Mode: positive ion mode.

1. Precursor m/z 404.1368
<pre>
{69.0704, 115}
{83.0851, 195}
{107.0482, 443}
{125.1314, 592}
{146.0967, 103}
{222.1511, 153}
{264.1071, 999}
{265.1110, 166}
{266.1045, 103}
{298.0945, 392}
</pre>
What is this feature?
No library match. Ranked ion formulas (unconfirmed): C17H26NO8S+ (95% of fragment height). Fragments with one fitting formula: 125.1314 C9H17+, 83.0851 C6H11+, 69.0704 C5H9+. RT = 6.2 min

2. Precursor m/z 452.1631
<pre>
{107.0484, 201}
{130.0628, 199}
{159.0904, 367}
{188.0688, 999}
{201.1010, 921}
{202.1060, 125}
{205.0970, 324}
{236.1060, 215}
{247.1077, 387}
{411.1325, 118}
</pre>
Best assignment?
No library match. Ranked ion formulas (unconfirmed): C24H26N3O4S+ (100% of fragment height). RT = 5.0 min

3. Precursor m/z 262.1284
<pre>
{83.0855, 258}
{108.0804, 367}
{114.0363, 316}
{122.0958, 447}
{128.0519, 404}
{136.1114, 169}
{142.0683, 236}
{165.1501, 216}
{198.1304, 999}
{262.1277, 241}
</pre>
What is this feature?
Likely Camelinin, C[S+]([O-])CCCCCCCCCCN=C=S or a close isomer (C12H23NOS2, [M+H]+). Confidence 0.74. RT = 6.3 min.
Assigned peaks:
  83.0855 C6H11+
  108.0804 C7H10N+
  114.0363 C5H8NS+
  122.0958 C8H12N+
  128.0519 C6H10NS+
  136.1114 C9H14N+
  142.0683 C7H12NS+
  198.1304 C11H20NS+ loss of CH4OS
  262.1277 C12H24NOS2+ precursor
Candidates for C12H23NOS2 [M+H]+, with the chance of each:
  Camelinin, C[S+]([O-])CCCCCCCCCCN=C=S, p=0.74
  none of these, p=0.26

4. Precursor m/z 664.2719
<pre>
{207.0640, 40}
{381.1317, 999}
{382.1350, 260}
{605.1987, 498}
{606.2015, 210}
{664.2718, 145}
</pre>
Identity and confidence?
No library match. Ranked ion formulas (unconfirmed): C36H42NO11+ (100% of fragment height). Losses from the precursor: C3H9N to 605.1987. RT = 5.1 min

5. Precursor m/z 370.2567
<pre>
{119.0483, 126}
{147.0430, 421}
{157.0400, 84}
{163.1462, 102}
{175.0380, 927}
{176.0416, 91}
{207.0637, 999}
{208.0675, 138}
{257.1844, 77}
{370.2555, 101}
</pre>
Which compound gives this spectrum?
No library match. No formula scored well. RT = 4.4 min

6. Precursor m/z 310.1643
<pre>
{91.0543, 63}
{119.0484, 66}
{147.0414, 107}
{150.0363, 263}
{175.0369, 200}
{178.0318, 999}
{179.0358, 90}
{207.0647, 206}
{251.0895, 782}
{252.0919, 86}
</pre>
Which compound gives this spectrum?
Tentative composition C16H24NO5+. This spectrum alone may not be enough to confirm it. Some main peaks are unassigned, so the spectrum may be mixed. RT = 5.6 min

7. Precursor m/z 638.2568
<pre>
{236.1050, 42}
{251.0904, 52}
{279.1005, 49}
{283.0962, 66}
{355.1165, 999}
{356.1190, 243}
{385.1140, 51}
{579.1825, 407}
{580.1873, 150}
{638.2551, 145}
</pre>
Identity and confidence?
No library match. Ranked ion formulas (unconfirmed): C34H40NO11+ (95% of fragment height). Losses from the precursor: C3H9N to 579.1825. RT = 4.9 min

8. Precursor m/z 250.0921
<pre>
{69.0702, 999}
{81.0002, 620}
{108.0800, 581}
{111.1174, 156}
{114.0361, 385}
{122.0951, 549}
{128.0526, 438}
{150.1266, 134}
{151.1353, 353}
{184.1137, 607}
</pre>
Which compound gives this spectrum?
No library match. Ranked ion formulas (unconfirmed): C10H20NO2S2+ (97% of fragment height). The first would be C10H19NO2S2 as [M+H]+. Assuming C10H20NO2S2+: fragment formulas: 184.1137 C10H18NS+, 150.1266 C10H16N+, 128.0526 C6H10NS+, 122.0951 C8H12N+, 114.0361 C5H8NS+, 111.1174 C8H15+, 108.0800 C7H10N+, 81.0002 CH5O2S+, 69.0702 C5H9+. RT = 5.9 min

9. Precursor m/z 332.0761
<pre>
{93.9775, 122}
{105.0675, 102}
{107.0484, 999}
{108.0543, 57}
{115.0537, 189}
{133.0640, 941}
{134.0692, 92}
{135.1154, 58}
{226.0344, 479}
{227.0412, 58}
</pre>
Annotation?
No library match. Ranked ion formulas (unconfirmed): C11H19NNaO7S+ (92% of fragment height). RT = 5.7 min

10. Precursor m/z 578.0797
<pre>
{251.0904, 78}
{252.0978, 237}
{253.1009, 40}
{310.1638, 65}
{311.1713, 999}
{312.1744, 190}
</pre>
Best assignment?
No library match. Ranked ion formulas (unconfirmed): C16H26N3O16P2+ (100% of fragment height). RT = 5.3 min

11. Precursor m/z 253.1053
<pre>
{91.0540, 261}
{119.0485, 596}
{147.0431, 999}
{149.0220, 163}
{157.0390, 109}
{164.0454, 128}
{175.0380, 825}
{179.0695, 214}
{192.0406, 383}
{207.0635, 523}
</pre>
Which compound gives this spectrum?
Tentatively ethyl (E)-3-(4-hydroxy-3,5-dimethoxyphenyl)prop-2-enoate, CCOC(=O)C=Cc1cc(OC)c(O)c(OC)c1 (C13H16O5, [M+H]+). Class: Cinnamic acids and derivatives. Confidence 0.62. RT = 5.2 min.
Assigned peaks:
  91.0540 C7H7+
  119.0485 C8H7O+
  147.0431 C9H7O2+
  149.0220 C8H5O3+
  175.0380 C10H7O3+ loss of C3H10O2
  179.0695 C10H11O3+ loss of C3H6O2
  207.0635 C11H11O4+ loss of C2H6O
Candidates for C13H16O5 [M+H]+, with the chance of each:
  ethyl (E)-3-(4-hydroxy-3,5-dimethoxyphenyl)prop-2-enoate, CCOC(=O)C=Cc1cc(OC)c(O)c(OC)c1, p=0.62
  none of these, p=0.38

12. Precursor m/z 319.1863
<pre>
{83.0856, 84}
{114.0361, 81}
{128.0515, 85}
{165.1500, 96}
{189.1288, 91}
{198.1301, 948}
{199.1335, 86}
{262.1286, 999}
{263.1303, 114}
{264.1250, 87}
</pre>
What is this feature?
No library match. Ranked ion formulas (unconfirmed): C15H31N2OS2+ (83% of fragment height). Fragments with one fitting formula: 83.0856 C6H11+. RT = 6.2 min

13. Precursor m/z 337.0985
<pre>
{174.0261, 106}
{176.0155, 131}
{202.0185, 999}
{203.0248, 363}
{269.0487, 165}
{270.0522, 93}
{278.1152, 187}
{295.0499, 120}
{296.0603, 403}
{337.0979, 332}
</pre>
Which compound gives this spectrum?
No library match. Ranked ion formulas (unconfirmed): C19H17N2O2S+ (91% of fragment height). Losses from the precursor: C3H6 to 295.0499. RT = 5.3 min

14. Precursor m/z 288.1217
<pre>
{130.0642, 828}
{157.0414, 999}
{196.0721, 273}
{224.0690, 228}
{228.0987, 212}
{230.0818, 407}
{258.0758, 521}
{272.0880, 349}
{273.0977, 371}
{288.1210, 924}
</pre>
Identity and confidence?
Tentative composition C16H18NO4+. Confidence 0.55. RT = 5.2 min.
Assigned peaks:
  130.0642 C9H8N+
  224.0690 C14H10NO2+ loss of C2H8O2
  230.0818 C13H12NO3+ loss of C3H6O
  258.0758 C14H12NO4+ loss of C2H6
  272.0880 C15H14NO4+ loss of CH4
  288.1210 C16H18NO4+ precursor
Candidates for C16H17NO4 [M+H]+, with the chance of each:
  COc1ccc(-c2ccc(N)c(=O)cc2)c(OC)c1OC, p=0.14
  none of these, p=0.86

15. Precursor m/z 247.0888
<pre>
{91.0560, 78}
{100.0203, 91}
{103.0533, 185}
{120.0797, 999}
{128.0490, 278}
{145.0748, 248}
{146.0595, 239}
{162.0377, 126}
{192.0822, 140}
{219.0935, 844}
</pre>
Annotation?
Tentative composition C16H11N2O+. Possibly formed in the source. RT = 5.3 min

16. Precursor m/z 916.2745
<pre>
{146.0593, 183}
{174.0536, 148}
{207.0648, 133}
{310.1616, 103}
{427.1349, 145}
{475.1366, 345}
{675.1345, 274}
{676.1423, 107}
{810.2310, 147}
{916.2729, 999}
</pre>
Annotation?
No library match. No formula scored well. RT = 4.7 min

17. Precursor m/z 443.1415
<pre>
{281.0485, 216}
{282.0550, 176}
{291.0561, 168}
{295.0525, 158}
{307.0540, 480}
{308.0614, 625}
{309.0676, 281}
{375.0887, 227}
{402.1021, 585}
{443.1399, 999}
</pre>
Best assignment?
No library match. Ranked ion formulas (unconfirmed): C21H28KN2O4S+ (100% of fragment height); C17H23N4O10+ (92% of fragment height). The first would be C21H28N2O4S as [M+K]+. RT = 5.7 min

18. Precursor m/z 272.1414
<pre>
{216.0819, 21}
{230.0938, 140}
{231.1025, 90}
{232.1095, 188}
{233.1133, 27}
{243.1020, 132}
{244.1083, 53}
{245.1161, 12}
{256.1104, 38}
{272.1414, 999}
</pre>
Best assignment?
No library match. Ranked ion formulas (unconfirmed): C12H22N3O2S+ (80% of fragment height); C15H18N3O2+ (81% of fragment height). Losses from the precursor: C3H6 to 230.0938. RT = 4.6 min

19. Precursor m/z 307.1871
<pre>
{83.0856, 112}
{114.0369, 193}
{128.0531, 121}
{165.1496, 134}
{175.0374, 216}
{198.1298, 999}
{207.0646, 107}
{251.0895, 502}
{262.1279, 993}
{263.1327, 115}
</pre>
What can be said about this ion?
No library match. No formula scored well. Losses from the precursor: C2H7N to 262.1279. Fragments with one fitting formula: 83.0856 C6H11+. RT = 6.3 min

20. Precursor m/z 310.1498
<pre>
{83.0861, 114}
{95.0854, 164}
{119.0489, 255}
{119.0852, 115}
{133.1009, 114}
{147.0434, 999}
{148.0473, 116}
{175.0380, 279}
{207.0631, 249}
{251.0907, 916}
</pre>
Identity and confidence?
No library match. No formula scored well. Fragments with one fitting formula: 83.0861 C6H11+. RT = 6.0 min

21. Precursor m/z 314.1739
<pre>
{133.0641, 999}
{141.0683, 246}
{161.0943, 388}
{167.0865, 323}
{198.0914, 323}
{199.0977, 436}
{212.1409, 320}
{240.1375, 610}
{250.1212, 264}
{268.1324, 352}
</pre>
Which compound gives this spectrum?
Tentative composition C19H24NO3+. Confidence 0.55. RT = 5.8 min.
Assigned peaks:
  133.0641 C9H9O+
  141.0683 C11H9+
  161.0943 C11H13O+
  167.0865 C13H11+
  198.0914 C13H12NO+
  240.1375 C16H18NO+ loss of C3H6O2
  250.1212 C17H16NO+ loss of C2H8O2
  268.1324 C17H18NO2+ loss of C2H6O

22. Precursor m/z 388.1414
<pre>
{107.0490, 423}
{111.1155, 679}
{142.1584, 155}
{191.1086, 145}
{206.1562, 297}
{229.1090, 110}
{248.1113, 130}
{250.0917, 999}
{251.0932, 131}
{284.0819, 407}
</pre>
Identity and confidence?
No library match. Ranked ion formulas (unconfirmed): C17H26NO7S+ (89% of fragment height). Fragments with one fitting formula: 142.1584 C9H20N+, 111.1155 C8H15+. RT = 5.8 min

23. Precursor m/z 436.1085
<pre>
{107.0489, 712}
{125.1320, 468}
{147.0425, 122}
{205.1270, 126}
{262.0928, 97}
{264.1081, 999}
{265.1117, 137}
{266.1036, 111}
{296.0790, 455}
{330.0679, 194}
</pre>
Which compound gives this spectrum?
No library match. No formula scored well. Fragments with one fitting formula: 125.1320 C9H17+. RT = 6.5 min

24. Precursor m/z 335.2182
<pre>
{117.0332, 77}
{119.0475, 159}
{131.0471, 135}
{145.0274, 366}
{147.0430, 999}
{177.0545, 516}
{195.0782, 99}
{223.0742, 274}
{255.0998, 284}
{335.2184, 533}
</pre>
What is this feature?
The ion is C18H32NaO4+. Another ion of the same compound would help confirm this. RT = 6.0 min

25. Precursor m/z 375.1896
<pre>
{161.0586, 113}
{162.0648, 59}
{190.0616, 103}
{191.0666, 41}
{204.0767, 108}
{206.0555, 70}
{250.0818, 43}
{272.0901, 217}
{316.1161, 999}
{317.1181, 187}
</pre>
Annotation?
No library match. Ranked ion formulas (unconfirmed): C20H27N2O5+ (86% of fragment height). Losses from the precursor: C3H9N to 316.1161. RT = 4.7 min

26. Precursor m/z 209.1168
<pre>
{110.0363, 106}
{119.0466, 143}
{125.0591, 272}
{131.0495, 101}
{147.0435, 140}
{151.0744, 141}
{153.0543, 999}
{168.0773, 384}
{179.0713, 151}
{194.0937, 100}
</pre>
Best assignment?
The ion is C12H17O3+. Class: Phenol ethers. Confidence 1.00. RT = 5.8 min.
Assigned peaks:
  125.0591 C7H9O2+ loss of C5H8O
  131.0495 C9H7O+ loss of C3H10O2
  147.0435 C9H7O2+ loss of C3H10O
  151.0744 C9H11O2+ loss of C3H6O
  153.0543 C8H9O3+ loss of C4H8
  179.0713 C10H11O3+ loss of C2H6

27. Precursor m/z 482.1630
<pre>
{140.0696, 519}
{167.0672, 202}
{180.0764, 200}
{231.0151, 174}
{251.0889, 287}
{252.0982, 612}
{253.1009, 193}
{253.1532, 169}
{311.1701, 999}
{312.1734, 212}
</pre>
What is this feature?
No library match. No formula scored well. RT = 4.5 min

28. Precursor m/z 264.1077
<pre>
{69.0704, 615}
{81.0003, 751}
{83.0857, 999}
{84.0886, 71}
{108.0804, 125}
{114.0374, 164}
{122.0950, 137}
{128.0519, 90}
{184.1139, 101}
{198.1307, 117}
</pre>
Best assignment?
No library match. Ranked ion formulas (unconfirmed): C11H22NO2S2+ (88% of fragment height). Fragments with one fitting formula: 83.0857 C6H11+, 69.0704 C5H9+. RT = 6.3 min

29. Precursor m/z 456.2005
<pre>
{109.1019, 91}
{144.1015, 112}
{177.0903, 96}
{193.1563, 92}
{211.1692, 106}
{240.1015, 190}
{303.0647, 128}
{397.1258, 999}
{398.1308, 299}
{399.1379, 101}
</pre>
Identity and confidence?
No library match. No formula scored well. Losses from the precursor: C3H9N to 397.1258. Fragments with one fitting formula: 109.1019 C8H13+. RT = 4.4 min

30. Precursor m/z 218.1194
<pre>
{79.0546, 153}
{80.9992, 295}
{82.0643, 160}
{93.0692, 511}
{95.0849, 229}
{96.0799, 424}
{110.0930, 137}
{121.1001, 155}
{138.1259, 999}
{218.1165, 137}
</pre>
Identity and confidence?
Tentative composition C10H20NO2S+. Confidence 0.55. RT = 4.4 min.
Assigned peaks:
  79.0546 C6H7+
  80.9992 CH5O2S+
  82.0643 C5H8N+
  93.0692 C7H9+
  95.0849 C7H11+
  96.0799 C6H10N+
  121.1001 C9H13+ loss of CH7NO2S
  138.1259 C9H16N+ loss of CH4O2S

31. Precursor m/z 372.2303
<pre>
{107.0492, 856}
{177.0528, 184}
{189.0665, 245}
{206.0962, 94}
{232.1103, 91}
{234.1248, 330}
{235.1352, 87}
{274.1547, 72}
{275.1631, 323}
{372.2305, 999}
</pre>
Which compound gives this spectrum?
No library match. Ranked ion formulas (unconfirmed): C18H34N3O3S+ (92% of fragment height). RT = 5.6 min

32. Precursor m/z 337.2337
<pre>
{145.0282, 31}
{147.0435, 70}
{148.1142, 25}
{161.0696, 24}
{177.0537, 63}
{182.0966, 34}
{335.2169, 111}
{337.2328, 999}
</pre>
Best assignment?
Tentative composition C18H34NaO4+. Another ion of the same compound would help confirm this. RT = 6.3 min

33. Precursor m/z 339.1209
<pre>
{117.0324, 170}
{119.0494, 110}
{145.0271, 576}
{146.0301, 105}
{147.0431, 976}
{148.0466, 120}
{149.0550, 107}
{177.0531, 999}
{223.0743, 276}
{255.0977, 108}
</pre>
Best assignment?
Tentative composition C18H20NaO5+. Another ion of the same compound would help confirm this. Confidence 0.61. RT = 5.1 min.
Assigned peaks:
  119.0494 C8H7O+
  255.0977 C14H16NaO3+ loss of C4H4O2

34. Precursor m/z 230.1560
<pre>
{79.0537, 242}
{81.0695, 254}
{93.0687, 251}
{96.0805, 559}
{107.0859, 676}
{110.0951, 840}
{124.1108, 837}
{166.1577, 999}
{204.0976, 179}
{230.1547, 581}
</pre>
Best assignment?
Likely formula C12H23NOS ([M+H]+, ion C12H24NOS+). Confidence 0.86. RT = 5.1 min.
Assigned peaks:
  79.0537 C6H7+
  81.0695 C6H9+
  93.0687 C7H9+
  96.0805 C6H10N+
  107.0859 C8H11+
  110.0951 C7H12N+
  124.1108 C8H14N+
  166.1577 C11H20N+ loss of CH4OS
  230.1547 C12H24NOS+ precursor

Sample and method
Source given for the study: food metagenome
Acquired on: maXis
Preparation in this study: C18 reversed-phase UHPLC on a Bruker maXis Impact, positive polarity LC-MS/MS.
Study design: A test dataset of diverse food samples (plant, meat, dairy, fish, processed foods) analysed by untargeted LC-MS/MS for a food ontology and metabolomics workshop. Each run is a different food item; no experimental intervention is designed.
Sample: method: maXis Impact C18 RP-UHPLC positive mode; setting: food; material: dijon mustard
Study: GFOP CMI workshop test data
